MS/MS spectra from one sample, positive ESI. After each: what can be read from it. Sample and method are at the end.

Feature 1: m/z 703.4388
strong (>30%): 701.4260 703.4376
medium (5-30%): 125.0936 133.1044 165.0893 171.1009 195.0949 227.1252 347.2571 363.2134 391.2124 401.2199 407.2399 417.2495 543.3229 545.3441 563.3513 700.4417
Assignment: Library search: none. No formula scored well. By mass alone: 171.1009 C9H15O3+. RT = 493 s

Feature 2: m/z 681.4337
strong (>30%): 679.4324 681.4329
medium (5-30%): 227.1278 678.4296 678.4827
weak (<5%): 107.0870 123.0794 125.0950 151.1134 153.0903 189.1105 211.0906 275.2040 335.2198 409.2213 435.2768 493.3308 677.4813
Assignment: Best ion formula, uncertain: C39H62NaO8+. A better scan would help confirm this. RT = 484 s

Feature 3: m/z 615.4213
strong (>30%): 317.1719 [C17H26NaO4+] 613.4095 615.4213 [precursor]
medium (5-30%): 121.1005 [C9H13+] 318.1760 319.1860 [C17H28NaO4+] 347.2215 [C21H31O4+] 612.4060
weak (<5%): 125.0581 263.1602 315.1578 317.1332 321.2420 [C20H33O3+] 333.1833 427.3555
Assignment: Best ion formula, uncertain: C35H60NaO7+. RT = 530 s.
Structure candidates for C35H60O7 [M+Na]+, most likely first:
- CCCCCCCCC(O)C1CCC(C2CCC(C(O)CCCCC(=O)CCCCCCCC3=CC(C)OC3=O)O2)O1: 6%
- CCCCCCCCCCCCC(O)C1CCC(C(O)CCCCC(=O)CC2CCCC(CC3=CC(C)OC3=O)O2)O1: 5%
- CCCCCCCCCCCCC(O)C1CCC(C(O)CCCCCC(=O)CC2CCC(CC3=CC(C)OC3=O)O2)O1: 4%
- other: 85%

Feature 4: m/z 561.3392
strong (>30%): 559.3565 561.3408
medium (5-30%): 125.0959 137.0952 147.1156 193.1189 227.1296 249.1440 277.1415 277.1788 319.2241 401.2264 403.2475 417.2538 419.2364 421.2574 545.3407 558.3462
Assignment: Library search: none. No formula scored well. By mass alone: 125.0959 C8H13O+. RT = 489 s

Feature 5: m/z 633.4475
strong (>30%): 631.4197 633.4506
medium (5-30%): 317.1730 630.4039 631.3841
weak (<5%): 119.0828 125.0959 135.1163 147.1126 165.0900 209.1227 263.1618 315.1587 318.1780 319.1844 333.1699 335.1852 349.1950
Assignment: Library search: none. No formula scored well. By mass alone: 147.1126 C6H15N2O2+, 135.1163 C10H15+, 125.0959 C8H13O+. RT = 486 s

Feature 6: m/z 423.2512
strong (>30%): 152.9937 [C3H6O5P+] 162.9787 [C4H4O5P+] 180.9890 [C4H6O6P+]
medium (5-30%): 134.9842 [C3H4O4P+] 181.9912 198.9999 [C4H8O7P+]
weak (<5%): 163.9822 421.2966
Assignment: [M+H]+ of C20H39O7P; best candidate, uncertain: dibutyl 2-dibutoxyphosphorylbutanedioate, CCCCOC(=O)CC(C(=O)OCCCC)P(=O)(OCCCC)OCCCC. Likely class: Organic phosphonic acids and derivatives. RT = 484 s.
Structure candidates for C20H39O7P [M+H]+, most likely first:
- dibutyl 2-dibutoxyphosphorylbutanedioate, CCCCOC(=O)CC(C(=O)OCCCC)P(=O)(OCCCC)OCCCC: 64%
- other: 36%

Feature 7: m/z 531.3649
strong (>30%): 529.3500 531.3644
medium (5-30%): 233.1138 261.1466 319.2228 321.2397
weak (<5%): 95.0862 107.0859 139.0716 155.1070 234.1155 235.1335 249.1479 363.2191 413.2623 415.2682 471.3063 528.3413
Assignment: C30H52NaO6+; most likely C30H52O6 as [M+Na]+. No structure assigned. RT = 501 s

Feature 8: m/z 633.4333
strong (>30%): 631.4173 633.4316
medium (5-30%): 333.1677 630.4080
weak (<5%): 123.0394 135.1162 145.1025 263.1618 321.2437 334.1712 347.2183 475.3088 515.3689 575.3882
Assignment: Best ion formula, uncertain: C35H62NaO8+. RT = 524 s

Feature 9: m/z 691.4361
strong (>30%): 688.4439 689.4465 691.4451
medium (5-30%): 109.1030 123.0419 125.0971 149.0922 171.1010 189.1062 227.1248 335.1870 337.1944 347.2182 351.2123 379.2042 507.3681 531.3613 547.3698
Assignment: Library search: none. No formula scored well. By mass alone: 171.1010 C9H15O3+, 149.0922 C5H13N2O3+. RT = 507 s

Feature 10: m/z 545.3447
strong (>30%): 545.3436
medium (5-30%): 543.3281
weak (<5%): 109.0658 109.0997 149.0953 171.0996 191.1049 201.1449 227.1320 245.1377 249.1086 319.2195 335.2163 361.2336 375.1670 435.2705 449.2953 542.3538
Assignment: Best ion formula, uncertain: C32H49O7+. A better scan would help confirm this. RT = 499 s

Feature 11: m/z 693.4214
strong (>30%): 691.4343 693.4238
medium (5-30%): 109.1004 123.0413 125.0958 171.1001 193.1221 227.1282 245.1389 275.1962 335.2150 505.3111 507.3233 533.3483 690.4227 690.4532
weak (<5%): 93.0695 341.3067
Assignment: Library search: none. No formula scored well. By mass alone: 125.0958 C8H13O+, 109.1004 C8H13+, 93.0695 C7H9+. RT = 487 s

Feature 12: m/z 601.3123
strong (>30%): 315.0965 [C12H21NaO6P+] 601.3101 [precursor]
medium (5-30%): 179.0664 [C8H12NaO3+] 213.0296 259.0331 [C8H13NaO6P+] 301.1423 [C18H21O4+] 307.1870 [C16H28NaO4+] 316.0994 317.1702 443.1764 471.1772 499.2457 [C25H40O8P+] 500.2454 527.2383 [C24H41NaO9P+] 528.2398 545.2451 [C24H43NaO10P+] 546.2452 599.3876
Assignment: C28H51NaO10P+; most likely C28H51O10P as [M+Na]+. No structure assigned. RT = 529 s

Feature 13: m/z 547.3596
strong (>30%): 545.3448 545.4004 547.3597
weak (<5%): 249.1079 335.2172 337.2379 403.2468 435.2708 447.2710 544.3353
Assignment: Best ion formula, uncertain: C30H52NaO7+. A better scan would help confirm this. RT = 487 s

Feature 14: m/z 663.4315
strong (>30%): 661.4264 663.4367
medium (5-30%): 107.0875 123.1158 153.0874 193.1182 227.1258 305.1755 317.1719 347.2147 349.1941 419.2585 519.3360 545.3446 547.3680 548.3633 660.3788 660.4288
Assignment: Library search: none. No formula scored well. By mass alone: 123.1158 C9H15+. RT = 501 s

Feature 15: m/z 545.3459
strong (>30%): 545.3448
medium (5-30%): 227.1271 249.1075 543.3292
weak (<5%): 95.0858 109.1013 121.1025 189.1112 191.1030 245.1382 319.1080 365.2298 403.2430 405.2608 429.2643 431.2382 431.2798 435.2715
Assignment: Best ion formula, uncertain: C32H49O7+. RT = 500 s

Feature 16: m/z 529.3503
strong (>30%): 319.2227 [C18H32NaO3+] 529.3490 [precursor]
medium (5-30%): 125.0961 [C8H13O+] 199.1315 [C11H19O3+] 233.1136 [C12H18NaO3+] 320.2239 473.3133 527.3328
weak (<5%): 95.0888 119.0857 [C9H11+] 167.1044 [C8H16NaO2+] 181.0834 [C8H14NaO3+] 201.1616 207.0988 [C10H16NaO3+] 235.1323 [C14H19O3+] 261.1862 317.2074 [C18H30NaO3+] 361.2055
Assignment: Best ion formula, uncertain: C30H50NaO6+. A better scan would help confirm this. RT = 513 s

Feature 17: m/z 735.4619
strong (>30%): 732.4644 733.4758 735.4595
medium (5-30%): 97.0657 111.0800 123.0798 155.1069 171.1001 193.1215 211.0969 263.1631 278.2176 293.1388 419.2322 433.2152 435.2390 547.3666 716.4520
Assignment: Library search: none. No formula scored well. By mass alone: 123.0798 C8H11O+, 111.0800 C7H11O+. RT = 502 s

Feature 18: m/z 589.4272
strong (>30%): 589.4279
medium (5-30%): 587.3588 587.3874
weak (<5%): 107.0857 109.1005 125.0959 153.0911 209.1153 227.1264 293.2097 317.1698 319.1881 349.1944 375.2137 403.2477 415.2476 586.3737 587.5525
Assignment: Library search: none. No formula scored well. By mass alone: 153.0911 C9H13O2+, 125.0959 C8H13O+, 109.1005 C8H13+, 107.0857 C8H11+. RT = 486 s

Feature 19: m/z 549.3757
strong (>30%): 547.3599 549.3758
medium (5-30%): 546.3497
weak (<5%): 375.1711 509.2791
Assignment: Best ion formula, uncertain: C30H54NaO7+. Another ion of the same compound would help confirm this. RT = 498 s

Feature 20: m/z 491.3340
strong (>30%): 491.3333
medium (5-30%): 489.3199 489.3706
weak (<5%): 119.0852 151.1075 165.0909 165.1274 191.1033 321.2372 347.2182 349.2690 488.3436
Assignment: Best ion formula, uncertain: C27H48NaO6+. A better scan would help confirm this. RT = 517 s

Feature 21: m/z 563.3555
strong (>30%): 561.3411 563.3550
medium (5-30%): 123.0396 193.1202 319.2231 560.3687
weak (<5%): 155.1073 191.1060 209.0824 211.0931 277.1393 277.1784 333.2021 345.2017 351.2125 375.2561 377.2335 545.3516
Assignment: Best ion formula, uncertain: C30H52NaO8+. A better scan would help confirm this. RT = 485 s

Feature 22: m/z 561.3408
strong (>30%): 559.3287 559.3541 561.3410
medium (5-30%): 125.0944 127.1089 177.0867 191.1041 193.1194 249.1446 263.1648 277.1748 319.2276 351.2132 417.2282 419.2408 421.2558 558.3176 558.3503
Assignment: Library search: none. No formula scored well. RT = 492 s

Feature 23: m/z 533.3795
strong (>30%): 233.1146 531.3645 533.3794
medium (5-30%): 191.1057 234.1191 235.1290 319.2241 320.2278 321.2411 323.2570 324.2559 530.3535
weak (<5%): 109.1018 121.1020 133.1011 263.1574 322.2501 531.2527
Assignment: Best ion formula, uncertain: C30H54NaO6+. RT = 516 s

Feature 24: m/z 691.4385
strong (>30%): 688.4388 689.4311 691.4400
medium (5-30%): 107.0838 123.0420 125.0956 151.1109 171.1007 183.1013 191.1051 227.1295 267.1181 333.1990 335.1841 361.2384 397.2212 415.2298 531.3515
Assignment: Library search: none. No formula scored well. By mass alone: 125.0956 C8H13O+. RT = 506 s

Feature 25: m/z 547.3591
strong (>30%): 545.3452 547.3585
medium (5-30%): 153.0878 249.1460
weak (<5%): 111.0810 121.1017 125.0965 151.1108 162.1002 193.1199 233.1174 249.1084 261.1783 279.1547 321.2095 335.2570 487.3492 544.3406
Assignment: Best ion formula, uncertain: C30H52NaO7+. RT = 521 s

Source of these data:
Species: Homo sapiens
Mass spectrometer: maXis
Preparation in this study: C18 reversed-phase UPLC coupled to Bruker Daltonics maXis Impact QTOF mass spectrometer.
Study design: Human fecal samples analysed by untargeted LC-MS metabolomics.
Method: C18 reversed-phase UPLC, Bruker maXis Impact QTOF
Material: feces
Study: ONR - Human- QTOF
Tags: human, fecal
